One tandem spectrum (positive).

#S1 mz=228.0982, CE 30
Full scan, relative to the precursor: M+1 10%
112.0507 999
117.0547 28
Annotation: Likely Deoxycytidine, N=c1ccn(C2CC(O)C(CO)O2)c(O)n1 (C9H13N3O4, [M+H]+). Estimated probability 0.80. It comes off at 353 s.
Chance of each structure for C9H13N3O4 [M+H]+: Deoxycytidine, N=c1ccn(C2CC(O)C(CO)O2)c(O)n1: 0.80; O=c1nccc(NC2CC(O)C(CO)O2)[nH]1: 0.03; not listed: 0.17
Peaks: 112.0507 = C4H6N3O+

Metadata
Species: Arabidopsis thaliana
Instrument: Thermo Q Exactive HF hybrid Orbitrap
Material: plant tissue
Method: HILIC amide, positive mode
Dataset: Arabidopsis Nit1 knockout metabolomics
